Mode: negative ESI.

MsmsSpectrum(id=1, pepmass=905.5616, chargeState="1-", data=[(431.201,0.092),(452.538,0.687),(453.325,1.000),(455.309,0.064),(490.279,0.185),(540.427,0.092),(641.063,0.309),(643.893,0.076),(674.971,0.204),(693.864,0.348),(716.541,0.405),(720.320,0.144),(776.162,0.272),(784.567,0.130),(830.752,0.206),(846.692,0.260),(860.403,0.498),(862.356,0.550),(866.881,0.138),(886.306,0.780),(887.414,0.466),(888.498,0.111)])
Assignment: Ion formula probably C42H87N2O14P2-. Another ion of the same compound would help confirm this. Much of the strong signal is not assigned to this ion. Retention time: 83.6 min. Energy setting: 35.

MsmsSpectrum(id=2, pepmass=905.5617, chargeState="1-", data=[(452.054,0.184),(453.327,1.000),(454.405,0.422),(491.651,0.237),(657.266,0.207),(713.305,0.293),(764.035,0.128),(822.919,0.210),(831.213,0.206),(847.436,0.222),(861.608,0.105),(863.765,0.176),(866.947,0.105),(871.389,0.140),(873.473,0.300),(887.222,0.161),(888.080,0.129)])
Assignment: Ion formula probably C42H87N2O14P2-. Another ion of the same compound would help confirm this. Much of the strong signal is not assigned to this ion. Retention time: 83.7 min. Energy setting: 35.

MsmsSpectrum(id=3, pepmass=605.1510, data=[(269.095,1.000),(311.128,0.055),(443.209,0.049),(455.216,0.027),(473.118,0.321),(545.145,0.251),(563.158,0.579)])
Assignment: Ion formula probably C28H29O15-. This scan alone may not settle the call. Much of the strong signal is not assigned to this ion. Retention time: 83.7 min. Energy setting: 35.

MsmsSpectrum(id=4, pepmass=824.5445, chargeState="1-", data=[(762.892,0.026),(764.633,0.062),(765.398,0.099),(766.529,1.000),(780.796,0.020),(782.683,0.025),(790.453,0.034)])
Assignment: Ion formula probably C45H79NO10P-. This scan alone may not settle the call. Much of the strong signal is not assigned to this ion. Retention time: 83.8 min. Energy setting: 35.

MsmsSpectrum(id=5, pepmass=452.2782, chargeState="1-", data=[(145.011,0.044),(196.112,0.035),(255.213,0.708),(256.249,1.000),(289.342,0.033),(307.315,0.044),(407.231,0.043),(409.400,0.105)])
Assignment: Ion formula probably C21H43NO7P-. Retention time: 84.0 min. Energy setting: 35.

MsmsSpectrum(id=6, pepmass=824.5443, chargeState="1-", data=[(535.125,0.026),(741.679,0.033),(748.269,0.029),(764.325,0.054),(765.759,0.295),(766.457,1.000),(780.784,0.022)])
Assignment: Ion formula probably C45H79NO10P-. Much of the strong signal is not assigned to this ion. Retention time: 83.9 min. Energy setting: 35.

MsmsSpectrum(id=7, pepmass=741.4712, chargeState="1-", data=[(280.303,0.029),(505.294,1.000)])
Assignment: A weak lead: PA 36:4, C39H69O8P, [M+HCOO]-. Retention time: 83.9 min. Energy setting: 35.
Peaks:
  m/z 505.294 C25H46O8P-

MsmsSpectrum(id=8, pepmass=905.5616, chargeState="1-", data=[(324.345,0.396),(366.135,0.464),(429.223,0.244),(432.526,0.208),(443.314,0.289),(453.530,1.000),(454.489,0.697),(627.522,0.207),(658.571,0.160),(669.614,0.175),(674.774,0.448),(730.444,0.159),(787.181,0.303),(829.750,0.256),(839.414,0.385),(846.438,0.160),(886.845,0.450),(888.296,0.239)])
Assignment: Ion formula probably C42H87N2O14P2-. Another ion of the same compound would help confirm this. Much of the strong signal is not assigned to this ion. Retention time: 83.6 min. Energy setting: 35.

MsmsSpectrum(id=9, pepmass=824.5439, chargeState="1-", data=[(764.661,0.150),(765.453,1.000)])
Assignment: Ion formula probably C45H79NO10P-. Retention time: 84.0 min. Energy setting: 35.

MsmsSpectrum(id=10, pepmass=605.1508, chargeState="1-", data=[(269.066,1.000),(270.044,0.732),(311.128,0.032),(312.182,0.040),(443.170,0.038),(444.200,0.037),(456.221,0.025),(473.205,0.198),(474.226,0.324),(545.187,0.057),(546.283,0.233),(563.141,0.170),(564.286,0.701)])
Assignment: Ion formula probably C28H29O15-. This scan alone may not settle the call. Much of the strong signal is not assigned to this ion. Retention time: 83.7 min. Energy setting: 35.

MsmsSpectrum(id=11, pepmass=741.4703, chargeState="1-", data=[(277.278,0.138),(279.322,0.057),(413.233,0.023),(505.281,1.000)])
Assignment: Candidate ion formulas, none certain: C42H65N2O9- 0.12. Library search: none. Retention time: 83.8 min. Energy setting: 35.

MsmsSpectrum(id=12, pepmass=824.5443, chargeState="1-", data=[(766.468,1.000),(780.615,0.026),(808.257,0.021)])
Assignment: A weak lead: PC 36:5, C44H78NO8P, [M+HCOO]-. Retention time: 83.9 min. Energy setting: 35.
Peaks:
  m/z 766.468 C41H69NO10P-

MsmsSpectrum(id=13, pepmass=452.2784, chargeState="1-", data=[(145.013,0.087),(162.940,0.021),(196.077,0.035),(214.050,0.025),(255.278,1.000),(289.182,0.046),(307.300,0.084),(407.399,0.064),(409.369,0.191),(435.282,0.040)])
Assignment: Ion formula probably C21H43NO7P-. This scan alone may not settle the call. Retention time: 84.0 min. Energy setting: 35.

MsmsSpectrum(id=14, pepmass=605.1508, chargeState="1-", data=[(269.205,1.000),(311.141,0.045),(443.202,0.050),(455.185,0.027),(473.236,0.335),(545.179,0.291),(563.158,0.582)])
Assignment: Ion formula probably C28H29O15-. This scan alone may not settle the call. Much of the strong signal is not assigned to this ion. Retention time: 83.6 min. Energy setting: 35.

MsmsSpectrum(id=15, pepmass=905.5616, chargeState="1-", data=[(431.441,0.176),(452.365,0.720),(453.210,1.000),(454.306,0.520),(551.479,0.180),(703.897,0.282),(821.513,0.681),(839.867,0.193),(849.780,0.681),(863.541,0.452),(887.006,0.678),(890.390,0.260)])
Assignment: Ion formula probably C42H87N2O14P2-. Another ion of the same compound would help confirm this. Retention time: 83.6 min. Energy setting: 35.

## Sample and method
Listed for the study as a whole: Petroselinum crispum, blank sample
Instrument: LTQ-FT (Thermo Fisher Scientific)
Sample: tissue: shoot; organism: Petroselinum crispum; treatment: greenhouse grown, 34S labeled; cultivar: Paramount
Project: LC-MS analysis of parsley
